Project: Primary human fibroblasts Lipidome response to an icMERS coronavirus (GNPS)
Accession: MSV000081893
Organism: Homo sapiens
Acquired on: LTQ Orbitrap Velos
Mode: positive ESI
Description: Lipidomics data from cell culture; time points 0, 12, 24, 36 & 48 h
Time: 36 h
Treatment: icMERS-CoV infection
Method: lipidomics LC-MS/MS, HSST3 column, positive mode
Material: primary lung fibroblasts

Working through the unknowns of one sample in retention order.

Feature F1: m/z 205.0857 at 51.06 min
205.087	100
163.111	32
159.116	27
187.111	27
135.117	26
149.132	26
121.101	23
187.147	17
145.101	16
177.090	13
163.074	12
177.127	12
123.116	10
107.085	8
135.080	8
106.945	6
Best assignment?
Ion formula C12H13O3+; adduct and structure open. A better scan would help confirm this.

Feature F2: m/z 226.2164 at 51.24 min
226.216	100	C14H28NO+ precursor
167.154	16
100.112	15	C6H14N+
141.127	5	C9H17O+
123.117	3	C9H15+
150.127	3
166.159	2	C11H20N+
111.092	1
143.118	1
155.118	1
209.164	1
166.084	1
208.169	1
169.133	1
122.096	1	C8H12N+
142.122	1
127.112	1
98.096	1
What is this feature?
Best ion formula, uncertain: C14H28NO+. This spectrum alone may not be enough to confirm it. Confidence 0.78.

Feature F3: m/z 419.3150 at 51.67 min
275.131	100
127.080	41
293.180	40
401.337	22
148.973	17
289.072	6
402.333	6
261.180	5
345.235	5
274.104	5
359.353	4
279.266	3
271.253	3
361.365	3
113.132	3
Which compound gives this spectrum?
Ion formula C26H43O4+; adduct and structure open. A better scan would help confirm this. Much of the strong signal is not assigned to this ion.

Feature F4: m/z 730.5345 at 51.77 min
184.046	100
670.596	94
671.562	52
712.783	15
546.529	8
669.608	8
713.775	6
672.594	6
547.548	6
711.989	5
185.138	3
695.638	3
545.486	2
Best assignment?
Ion formula C40H77NO8P+; adduct and structure open. Much of the strong signal is not assigned to this ion.

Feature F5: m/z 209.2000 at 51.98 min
209.200	100	C13H25N2+ precursor
100.112	13	C6H14N+
182.190	7	C12H24N+
139.123	3	C8H15N2+
153.138	2	C9H17N2+
166.159	1	C11H20N+
152.143	1	C10H18N+
Best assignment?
Ion C13H25N2+, likely [M+H]+ of C13H24N2; structure open. Confidence 0.82.

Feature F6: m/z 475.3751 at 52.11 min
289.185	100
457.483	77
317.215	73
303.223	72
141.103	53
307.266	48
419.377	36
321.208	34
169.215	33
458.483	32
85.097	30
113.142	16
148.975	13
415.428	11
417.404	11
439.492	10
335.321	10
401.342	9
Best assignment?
Ion formula C30H51O4+; adduct and structure open. A better scan would help confirm this. Much of the strong signal is not assigned to this ion.

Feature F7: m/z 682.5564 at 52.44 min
264.268	100	C18H34N+
252.268	11	C17H34N+
282.279	11	C18H36NO+
504.513	5	C34H66NO+
520.507	4
502.497	3
256.263	3
What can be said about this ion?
A weak lead: HexCer 34:1;O2, C40H77NO8, [M+H-H2O]+. Confidence 0.50.

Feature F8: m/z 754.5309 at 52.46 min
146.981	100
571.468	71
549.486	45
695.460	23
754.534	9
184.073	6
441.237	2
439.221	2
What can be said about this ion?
Mass differences fit C3H9N to 695.460. Formula candidates: C40H78NNaO8P+ (100% of fragment height). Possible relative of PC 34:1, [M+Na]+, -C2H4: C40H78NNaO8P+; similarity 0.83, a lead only.

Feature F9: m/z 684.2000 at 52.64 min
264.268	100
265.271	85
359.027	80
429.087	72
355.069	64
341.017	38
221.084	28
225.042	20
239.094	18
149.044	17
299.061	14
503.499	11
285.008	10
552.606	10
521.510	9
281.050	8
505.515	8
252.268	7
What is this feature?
Reads as siloxane background ion. Confidence 0.95.

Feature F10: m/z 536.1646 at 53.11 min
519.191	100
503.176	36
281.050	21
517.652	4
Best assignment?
Reads as siloxane background ion. A better scan would help confirm this. Confidence 0.93.

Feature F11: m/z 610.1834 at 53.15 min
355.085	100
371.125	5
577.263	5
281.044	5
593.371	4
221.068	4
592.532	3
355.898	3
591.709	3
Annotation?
Reads as siloxane background ion. A better scan would help confirm this. Confidence 0.93.

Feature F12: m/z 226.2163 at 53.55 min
226.216	100	C14H28NO+ precursor
100.112	22	C6H14N+
167.154	19
141.127	6	C9H17O+
123.117	6	C9H15+
150.127	4
166.159	2	C11H20N+
111.091	2
143.118	1
98.096	1	C6H12N+
155.118	1
122.096	1	C8H12N+
142.122	1
169.133	1
168.174	1
136.112	1
126.091	1
209.164	1
Identity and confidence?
Best ion formula, uncertain: C14H28NO+. This spectrum alone may not be enough to confirm it. Confidence 0.80.

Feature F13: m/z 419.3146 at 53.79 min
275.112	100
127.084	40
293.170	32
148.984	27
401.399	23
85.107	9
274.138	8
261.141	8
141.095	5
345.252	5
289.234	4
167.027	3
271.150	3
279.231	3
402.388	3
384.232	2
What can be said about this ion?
Ion formula C26H43O4+; adduct and structure open. A better scan would help confirm this. Much of the strong signal is not assigned to this ion.

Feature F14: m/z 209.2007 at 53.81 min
209.200	100	C13H25N2+ precursor
100.112	10	C6H14N+
182.190	6	C12H24N+
139.123	3	C8H15N2+
153.138	1	C9H17N2+
166.158	1	C11H20N+
152.143	1	C10H18N+
Identity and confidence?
Ion C13H25N2+, likely [M+H]+ of C13H24N2; structure open. Confidence 0.82.

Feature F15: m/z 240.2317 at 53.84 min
240.231	100	C15H30NO+ precursor
100.112	28	C6H14N+
181.169	21
164.143	3
141.127	3	C9H17O+
123.116	2	C9H15+
98.096	1	C6H12N+
223.179	1
136.112	1
143.117	1
100.076	1
125.107	1
111.091	1
114.091	1
169.133	1
Best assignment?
Best ion formula, uncertain: C15H30NO+. Confidence 0.64.

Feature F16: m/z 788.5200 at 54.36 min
184.073	100
647.500	40
164.008	24	C2H8NNaO4P+
120.966	17
625.518	12
339.289	6
185.077	5
186.077	3
463.221	3
745.476	2
125.000	2
Which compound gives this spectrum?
Best ion formula, uncertain: C43H76NNaO8P+. Likely class: Glycerophospholipids. Confidence 0.84.

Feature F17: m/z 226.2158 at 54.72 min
226.216	100	C14H28NO+ precursor
100.112	17	C6H14N+
167.154	16
141.127	5	C9H17O+
123.117	4	C9H15+
150.127	3
166.159	2	C11H20N+
111.091	1
143.118	1
155.118	1
166.084	1
98.096	1	C6H12N+
209.164	1
168.174	1	C11H22N+
142.122	1	C8H16NO+
122.096	1
169.133	1
126.091	1
Identity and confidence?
Best ion formula, uncertain: C14H28NO+. This spectrum alone may not be enough to confirm it. Confidence 0.76.

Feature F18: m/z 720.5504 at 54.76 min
184.030	100
702.708	11
597.584	6	C38H77O4+
703.636	5
662.807	3
605.730	3
701.754	3
660.795	3
579.709	3
What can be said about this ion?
Best ion formula, uncertain: C39H79NO8P+. Confidence 0.55.

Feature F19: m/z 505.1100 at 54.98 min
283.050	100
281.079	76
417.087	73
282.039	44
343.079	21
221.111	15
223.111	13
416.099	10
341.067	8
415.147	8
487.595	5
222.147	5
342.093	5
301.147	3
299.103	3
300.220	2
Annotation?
Reads as siloxane background ion. A better scan would help confirm this. Confidence 0.93.

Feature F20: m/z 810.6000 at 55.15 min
184.060	100	C8H10NO4+
751.657	40
793.751	8
184.961	8
625.747	3
792.671	3
526.315	3
627.642	2
208.034	2
603.695	2
Identity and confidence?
A weak lead: PC 38:4, C46H84NO8P, [M+H]+. Confidence 0.60.

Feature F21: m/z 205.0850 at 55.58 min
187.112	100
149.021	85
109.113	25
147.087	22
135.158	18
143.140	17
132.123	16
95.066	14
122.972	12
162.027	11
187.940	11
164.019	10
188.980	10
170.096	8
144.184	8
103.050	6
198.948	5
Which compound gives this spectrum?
Mass differences fit C4H8 to 149.021. Small ions: 170.096 C12H12N+.

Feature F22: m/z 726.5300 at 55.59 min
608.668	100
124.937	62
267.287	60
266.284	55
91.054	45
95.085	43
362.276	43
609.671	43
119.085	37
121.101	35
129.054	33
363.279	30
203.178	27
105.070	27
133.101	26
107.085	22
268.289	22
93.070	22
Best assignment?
Small ions: 133.101 C10H13+, 121.101 C9H13+, 119.085 C9H11+, 107.085 C8H11+, 105.070 C8H9+, 95.085 C7H11+, 93.070 C7H9+, 91.054 C7H7+. Possible markers: 91.054 (benzyl or tropylium).

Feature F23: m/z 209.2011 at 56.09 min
209.200	100	C13H25N2+ precursor
100.112	12	C6H14N+
182.190	6	C12H24N+
139.123	3	C8H15N2+
153.138	2	C9H17N2+
166.159	1	C11H20N+
152.143	1	C10H18N+
Best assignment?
Ion C13H25N2+, likely [M+H]+ of C13H24N2; structure open. Confidence 0.82.

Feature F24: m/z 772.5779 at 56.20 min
729.582	100	C42H82O7P+
713.559	70
184.017	59	C7H7NO3P+
631.602	18	C42H79O3+
649.650	8
754.746	5
755.731	5
412.365	4
730.254	3
386.267	3
714.456	2
481.284	2
507.336	2
What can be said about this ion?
Ion C43H83NO8P+, likely [M+H]+ of C43H82NO8P; structure open. A better scan would help confirm this. Confidence 0.76.

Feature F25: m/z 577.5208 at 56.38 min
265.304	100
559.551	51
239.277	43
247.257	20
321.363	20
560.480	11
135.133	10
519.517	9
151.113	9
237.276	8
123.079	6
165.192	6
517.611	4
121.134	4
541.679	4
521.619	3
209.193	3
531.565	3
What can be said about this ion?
Ion formula C37H69O4+; adduct and structure open. A better scan would help confirm this.
